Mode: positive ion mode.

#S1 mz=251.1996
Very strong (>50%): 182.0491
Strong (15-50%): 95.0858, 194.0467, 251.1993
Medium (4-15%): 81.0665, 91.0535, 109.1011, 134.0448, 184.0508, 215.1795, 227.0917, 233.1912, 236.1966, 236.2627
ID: Best ion formula, uncertain: C16H27O2+. RT 4.0 min.

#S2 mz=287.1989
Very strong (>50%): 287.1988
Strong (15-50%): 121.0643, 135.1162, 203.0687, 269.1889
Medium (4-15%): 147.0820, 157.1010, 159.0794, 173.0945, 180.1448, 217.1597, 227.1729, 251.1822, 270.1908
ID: Tentatively Boldenone, CC12C=CC(=O)C=C1CCC1C2CCC2(C)C(O)CCC12 or a related isomer (C19H26O2, [M+H]+). Class: Steroids and steroid derivatives. RT 4.3 min.
Peak assignments: 121.0643 C8H9O+; 135.1162 C10H15+; 159.0794 C11H11O+; 173.0945 C12H13O+; 269.1889 C19H25O+ loss of H2O; 287.1988 precursor
Possible structures (probability): Boldenone, CC12C=CC(=O)C=C1CCC1C2CCC2(C)C(O)CCC12 as [M+H]+: 18%; 1beta-hydroxytestosterone, CC12CCC3C(CCC4=CC(=O)CC(O)C43C)C1CCC2O as [M+H-H2O]+: 14%; COc1ccc2c(c1)CCC1C2CCC2(C)C(O)CCC12 as [M+H]+: 7%; none of these: 61%

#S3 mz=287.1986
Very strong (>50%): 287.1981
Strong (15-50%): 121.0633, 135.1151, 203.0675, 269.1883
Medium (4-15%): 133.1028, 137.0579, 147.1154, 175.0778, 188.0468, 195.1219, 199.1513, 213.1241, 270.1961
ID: Best ion formula, uncertain: C19H27O2+. RT 4.3 min.
Peak assignments: 121.0633 C8H9O+; 135.1151 C10H15+; 137.0579 C8H9O2+; 147.1154 C11H15+; 269.1883 C19H25O+ loss of H2O; 270.1961 C19H26O+•; 287.1981 precursor
Possible structures for C19H26O2 [M+H]+ (probability): CC12C=CC(=O)C1C1CCC3CC4OC4CC3(C)C1CC2: 4%; 6-Dehydrotestosterone, CC12CCC(=O)C=C1C=CC1C2CCC2(C)C(O)CCC12: 4%; CC12CCC3C(CCC4CC5OC5CC43C)C1C=CC2=O: 4%; none of these: 88%

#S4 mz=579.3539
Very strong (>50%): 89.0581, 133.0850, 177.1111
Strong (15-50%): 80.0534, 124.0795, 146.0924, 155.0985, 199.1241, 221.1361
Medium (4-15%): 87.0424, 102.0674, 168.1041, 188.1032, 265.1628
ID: Best ion formula, uncertain: C32H51O9+. A better scan would help confirm this. RT 3.9 min.
Peak assignments: 87.0424 C4H7O2+; 265.1628 C12H25O6+

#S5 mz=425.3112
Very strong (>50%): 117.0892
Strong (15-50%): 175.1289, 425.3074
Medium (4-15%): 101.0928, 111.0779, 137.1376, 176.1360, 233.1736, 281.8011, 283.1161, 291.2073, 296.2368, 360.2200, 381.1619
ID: [M+H]+ of C21H44O8; best candidate, uncertain: PPG (7), CC(O)COC(C)COC(C)COC(C)COC(C)COC(C)COC(C)CO. A better scan would help confirm this. RT 4.0 min.
Peak assignments: 117.0892 C6H13O2+; 233.1736 C12H25O4+; 425.3074 precursor
Possible structures for C21H44O8 [M+H]+ (probability): PPG (7), CC(O)COC(C)COC(C)COC(C)COC(C)COC(C)COC(C)CO: 65%; none of these: 35%

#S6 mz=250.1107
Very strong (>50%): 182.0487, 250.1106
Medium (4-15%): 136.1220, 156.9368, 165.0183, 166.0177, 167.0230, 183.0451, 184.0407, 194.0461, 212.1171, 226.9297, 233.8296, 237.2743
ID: Best ion formula, uncertain: C11H16N5S+. A better scan would help confirm this. RT 4.0 min.
Peak assignments: 166.0177 C5H4N5S+ loss of C6H12; 182.0487 C6H8N5S+ loss of C5H8; 250.1106 precursor
Possible structures for C11H15N5S [M+H]+ (probability): N-(3-methylbut-2-enyl)-2-methylsulfanyl-7H-purin-6-amine, CSc1nc(NCC=C(C)C)c2[nH]cnc2n1: 26%; none of these: 74%

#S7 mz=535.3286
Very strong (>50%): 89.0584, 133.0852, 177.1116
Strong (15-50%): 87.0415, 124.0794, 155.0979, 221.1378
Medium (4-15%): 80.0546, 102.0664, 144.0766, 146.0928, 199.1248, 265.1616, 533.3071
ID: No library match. Formula: undetermined. By mass alone: 133.0852 C6H13O3+, 89.0584 C4H9O2+. RT 3.8 min.

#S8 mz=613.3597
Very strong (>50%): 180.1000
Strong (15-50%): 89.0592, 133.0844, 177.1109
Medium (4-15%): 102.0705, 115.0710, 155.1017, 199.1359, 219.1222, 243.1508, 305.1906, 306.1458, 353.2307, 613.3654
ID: Best ion formula, uncertain: C33H49N4O7+. A better scan would help confirm this. RT 4.1 min.
Peak assignments: 180.1000 C10H14NO2+; 219.1222 C11H15N4O+; 306.1458 C20H20NO2+

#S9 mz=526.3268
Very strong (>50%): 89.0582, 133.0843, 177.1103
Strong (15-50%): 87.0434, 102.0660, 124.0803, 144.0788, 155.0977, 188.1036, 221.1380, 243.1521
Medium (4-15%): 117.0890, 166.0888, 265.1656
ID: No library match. Formula: undetermined. By mass alone: 144.0788 C10H10N+, 89.0582 C4H9O2+, 87.0434 C4H7O2+. RT 3.8 min.

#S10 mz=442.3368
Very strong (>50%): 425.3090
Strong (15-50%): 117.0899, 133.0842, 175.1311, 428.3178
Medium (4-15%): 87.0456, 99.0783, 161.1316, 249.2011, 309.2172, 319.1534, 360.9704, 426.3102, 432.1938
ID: Tentatively PPG (7), CC(O)COC(C)COC(C)COC(C)COC(C)COC(C)COC(C)CO or a related isomer (C21H44O8, [M+NH4]+). A better scan would help confirm this. RT 4.0 min.
Peak assignments: 117.0899 C6H13O2+; 133.0842 C6H13O3+; 161.1316 C12H17+; 175.1311 C9H19O3+; 425.3090 C21H45O8+ loss of NH3
Possible structures for C21H44O8 [M+NH4]+ (probability): PPG (7), CC(O)COC(C)COC(C)COC(C)COC(C)COC(C)COC(C)CO: 32%; CC(O)COCC(C)OCC(C)OCC(C)OCC(C)OCC(C)OCC(C)O: 4%; none of these: 64%

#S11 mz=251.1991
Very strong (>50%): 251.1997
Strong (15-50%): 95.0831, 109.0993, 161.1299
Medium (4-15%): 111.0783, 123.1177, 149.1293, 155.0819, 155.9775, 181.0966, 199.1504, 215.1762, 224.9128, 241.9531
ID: Best ion formula, uncertain: C16H27O2+. A better scan would help confirm this. RT 4.1 min.

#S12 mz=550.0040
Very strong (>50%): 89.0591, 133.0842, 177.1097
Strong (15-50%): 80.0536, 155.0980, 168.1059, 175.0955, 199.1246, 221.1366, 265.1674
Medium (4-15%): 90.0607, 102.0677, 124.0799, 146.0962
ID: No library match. Formula: undetermined. By mass alone: 89.0591 C4H9O2+. RT 3.8 min.

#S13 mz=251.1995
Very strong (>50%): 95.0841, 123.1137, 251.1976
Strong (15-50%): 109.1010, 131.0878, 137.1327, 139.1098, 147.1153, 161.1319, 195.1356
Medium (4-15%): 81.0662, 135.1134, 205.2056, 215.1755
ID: Best ion formula, uncertain: C16H27O2+. RT 4.2 min.

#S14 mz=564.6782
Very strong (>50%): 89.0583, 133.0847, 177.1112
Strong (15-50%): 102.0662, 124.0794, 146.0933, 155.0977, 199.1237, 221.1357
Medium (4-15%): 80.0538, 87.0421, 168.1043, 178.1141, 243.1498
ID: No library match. Formula: undetermined. By mass alone: 133.0847 C6H13O3+, 89.0583 C4H9O2+. RT 3.9 min.

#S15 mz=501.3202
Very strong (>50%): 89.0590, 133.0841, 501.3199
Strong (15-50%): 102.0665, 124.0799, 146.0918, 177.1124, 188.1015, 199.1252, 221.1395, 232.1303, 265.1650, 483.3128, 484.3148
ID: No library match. Formula: undetermined. By mass alone: 89.0590 C4H9O2+. RT 4.0 min.

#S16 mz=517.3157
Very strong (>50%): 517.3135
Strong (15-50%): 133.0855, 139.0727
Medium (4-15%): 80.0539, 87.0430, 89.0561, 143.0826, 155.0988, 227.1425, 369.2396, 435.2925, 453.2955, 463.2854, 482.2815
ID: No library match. Formula: undetermined. By mass alone: 133.0855 C6H13O3+, 87.0430 C4H7O2+. RT 4.0 min.

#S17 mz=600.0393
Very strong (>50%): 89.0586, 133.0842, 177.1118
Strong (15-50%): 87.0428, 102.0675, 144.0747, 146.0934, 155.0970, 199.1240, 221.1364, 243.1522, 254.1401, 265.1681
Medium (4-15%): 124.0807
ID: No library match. Formula: undetermined. By mass alone: 89.0586 C4H9O2+, 87.0428 C4H7O2+. RT 3.9 min.

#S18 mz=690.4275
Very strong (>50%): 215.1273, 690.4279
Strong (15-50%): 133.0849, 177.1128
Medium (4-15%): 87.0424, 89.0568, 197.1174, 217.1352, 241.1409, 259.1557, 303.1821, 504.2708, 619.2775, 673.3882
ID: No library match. Formula: undetermined. By mass alone: 133.0849 C6H13O3+. RT 3.9 min.

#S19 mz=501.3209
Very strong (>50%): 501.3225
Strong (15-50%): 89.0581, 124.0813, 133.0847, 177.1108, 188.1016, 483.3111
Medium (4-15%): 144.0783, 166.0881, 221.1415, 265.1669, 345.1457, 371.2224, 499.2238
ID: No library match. Formula: undetermined. By mass alone: 133.0847 C6H13O3+. RT 3.9 min.

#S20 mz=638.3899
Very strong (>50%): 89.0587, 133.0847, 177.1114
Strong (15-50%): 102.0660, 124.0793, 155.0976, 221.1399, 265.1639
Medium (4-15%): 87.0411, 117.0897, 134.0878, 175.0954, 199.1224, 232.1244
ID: Best ion formula, uncertain: C27H60NO15+. A better scan would help confirm this. RT 3.9 min.
Peak assignments: 89.0587 C4H9O2+; 117.0897 C6H13O2+; 133.0847 C6H13O3+; 175.0954 C8H15O4+; 177.1114 C8H17O4+; 221.1399 C13H19NO2+•; 265.1639 C15H23NO3+•

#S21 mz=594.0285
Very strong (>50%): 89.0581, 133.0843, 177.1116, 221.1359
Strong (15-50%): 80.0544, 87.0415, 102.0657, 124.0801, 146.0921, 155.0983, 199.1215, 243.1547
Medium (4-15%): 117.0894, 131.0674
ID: Best ion formula, uncertain: C25H20BrF3N3O4S+. Another ion of the same compound would help confirm this. RT 3.9 min.
Peak assignments: 102.0657 C3H8N3O+; 117.0894 C6H13O2+

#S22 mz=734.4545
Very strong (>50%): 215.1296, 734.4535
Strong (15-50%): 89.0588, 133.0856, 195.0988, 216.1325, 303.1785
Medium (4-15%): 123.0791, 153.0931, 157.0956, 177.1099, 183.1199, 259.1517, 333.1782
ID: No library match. Formula: undetermined. By mass alone: 89.0588 C4H9O2+. RT 4.0 min.

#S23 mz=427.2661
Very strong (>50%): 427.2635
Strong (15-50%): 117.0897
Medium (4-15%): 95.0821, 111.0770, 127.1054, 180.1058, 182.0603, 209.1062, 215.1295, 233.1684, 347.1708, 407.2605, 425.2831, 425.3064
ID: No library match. Formula: undetermined. RT 4.0 min.

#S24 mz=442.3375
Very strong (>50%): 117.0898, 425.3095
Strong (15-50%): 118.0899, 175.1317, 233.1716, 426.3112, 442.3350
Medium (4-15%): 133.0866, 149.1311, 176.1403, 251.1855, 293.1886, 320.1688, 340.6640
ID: Best ion formula, uncertain: C21H48NO8+. A better scan would help confirm this. RT 4.0 min.

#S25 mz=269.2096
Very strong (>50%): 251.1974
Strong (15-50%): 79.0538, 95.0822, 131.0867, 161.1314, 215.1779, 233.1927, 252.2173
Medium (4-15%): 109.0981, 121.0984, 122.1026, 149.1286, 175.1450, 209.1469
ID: Ion formula C16H29O3+; adduct and structure open. RT 4.1 min.

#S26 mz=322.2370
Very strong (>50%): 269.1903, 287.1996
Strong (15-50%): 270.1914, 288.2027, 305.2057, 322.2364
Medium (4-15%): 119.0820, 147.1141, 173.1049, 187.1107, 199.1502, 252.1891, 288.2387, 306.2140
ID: Ion formula C19H32NO3+; adduct and structure open. RT 4.3 min.

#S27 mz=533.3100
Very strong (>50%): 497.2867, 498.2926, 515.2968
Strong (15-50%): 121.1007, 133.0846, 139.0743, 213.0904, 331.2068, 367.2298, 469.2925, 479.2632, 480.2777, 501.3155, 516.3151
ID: Ion C30H45O8+, likely [M+H]+ of C30H44O8; structure open. RT 4.1 min.
Peak assignments: 121.1007 C9H13+; 139.0743 C8H11O2+; 367.2298 C17H35O8+; 469.2925 C29H41O5+ loss of CH2O2 + H2O; 497.2867 C30H41O6+ loss of 2 H2O; 498.2926 C30H42O6+•; 515.2968 C30H43O7+ loss of H2O
Possible structures for C30H44O8 [M+H]+ (probability): Ganoderic Acid G, CC(CC(=O)CC(C)C1CC(=O)C2(C)C3=C(C(=O)C(O)C12C)C1(C)CCC(O)C(C)(C)C1CC3O)C(=O)O: 22%; Ganoderic acid eta, CC(=CC(O)CC(C)C1CC(=O)C2(C)C3=C(C(=O)C(O)C12C)C1(C)CCC(O)C(C)(C)C1CC3O)C(=O)O: 11%; none of these: 67%

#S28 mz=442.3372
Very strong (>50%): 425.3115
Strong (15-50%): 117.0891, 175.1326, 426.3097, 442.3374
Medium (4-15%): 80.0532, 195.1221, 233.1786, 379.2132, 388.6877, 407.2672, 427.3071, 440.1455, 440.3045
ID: Best ion formula, uncertain: C21H48NO8+. A better scan would help confirm this. RT 4.0 min.

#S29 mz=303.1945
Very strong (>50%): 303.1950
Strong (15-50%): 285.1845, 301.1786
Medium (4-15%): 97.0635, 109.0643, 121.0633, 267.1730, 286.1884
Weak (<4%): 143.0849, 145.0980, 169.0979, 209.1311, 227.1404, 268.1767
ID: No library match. Formula: undetermined. Mass differences fit 2 H2O to 267.1730. By mass alone: 143.0849 C11H11+, 109.0643 C7H9O+. RT 3.8 min.

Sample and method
Organism: Homo sapiens
Mass spectrometer: maXis impact HD
Method: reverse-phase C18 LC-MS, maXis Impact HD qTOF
Extract: 90% ethanol-water
Material: stool (fecal swab)
Title: American Gut Phase 1 - Metabolomics
Accession: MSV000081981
